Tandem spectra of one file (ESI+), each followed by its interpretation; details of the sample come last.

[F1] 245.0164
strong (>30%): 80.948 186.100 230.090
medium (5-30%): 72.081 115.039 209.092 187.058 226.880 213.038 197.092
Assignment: No confident match or formula. tR 4.5 min.

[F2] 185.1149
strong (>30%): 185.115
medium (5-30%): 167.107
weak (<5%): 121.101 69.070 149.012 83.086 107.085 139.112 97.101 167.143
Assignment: Best ion formula, uncertain: C8H18NaO3+. A better scan would help confirm this. tR 4.6 min.

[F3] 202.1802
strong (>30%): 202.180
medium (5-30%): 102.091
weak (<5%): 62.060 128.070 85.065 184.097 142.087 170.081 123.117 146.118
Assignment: Assigned ions: 146.118 C7H16NO2+, 123.117 C9H15+, 102.091 C5H12NO+, 85.065 C5H9O+, 62.060 C2H8NO+. Likely 4-Hydroxy-1-(2-hydroxyethyl)-2,2,6,6-tetramethylpiperidine, CC1(C)CC(O)CC(C)(C)N1CCO (C11H23NO2, [M+H]+). tR 4.5 min.
Possible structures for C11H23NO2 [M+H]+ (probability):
- 4-Hydroxy-1-(2-hydroxyethyl)-2,2,6,6-tetramethylpiperidine, CC1(C)CC(O)CC(C)(C)N1CCO: 0.75
- 1-(2-hydroxyethyl)-2,2,5,6-tetramethylpiperidin-4-ol, CC1C(O)CC(C)(C)N(CCO)C1C: 0.04
- 1-(2-hydroxyethyl)-2,2,5,5-tetramethylpiperidin-4-ol, CC1(C)CN(CCO)C(C)(C)CC1O: 0.04
- something else: 0.17

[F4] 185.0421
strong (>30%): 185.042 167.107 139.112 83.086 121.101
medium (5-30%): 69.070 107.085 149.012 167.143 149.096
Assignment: Ion formula C6H10NaO5+; adduct and structure open. tR 4.5 min.

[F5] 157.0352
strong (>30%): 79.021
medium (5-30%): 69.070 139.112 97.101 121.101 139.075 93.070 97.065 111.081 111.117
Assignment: Best ion formula, uncertain: C4H13O2S2+. Much of the strong signal is not assigned to this ion. tR 4.5 min.

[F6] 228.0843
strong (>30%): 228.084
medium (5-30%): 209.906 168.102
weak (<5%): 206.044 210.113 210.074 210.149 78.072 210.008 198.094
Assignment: Best ion formula, uncertain: C8H15NNaO5+. This spectrum alone may not be enough to confirm it. tR 4.6 min.

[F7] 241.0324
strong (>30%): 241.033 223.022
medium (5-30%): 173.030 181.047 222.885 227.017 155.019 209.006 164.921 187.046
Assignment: Neutral losses: H2O to 223.022, CH4O to 209.006. tR 4.6 min.

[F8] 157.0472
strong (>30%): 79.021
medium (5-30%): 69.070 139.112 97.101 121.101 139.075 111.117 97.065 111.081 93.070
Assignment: Best ion formula, uncertain: C5H10NaO4+. Much of the strong signal is not assigned to this ion. tR 4.5 min.

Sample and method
Listed for the study as a whole: Synechococcus, environmental samples
Mass spectrometer: Q Exactive HF
Preparation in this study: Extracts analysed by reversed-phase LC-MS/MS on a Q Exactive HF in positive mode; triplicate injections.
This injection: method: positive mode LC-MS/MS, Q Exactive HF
Title: DOM Interlab-LCMS 2021 - Lab24
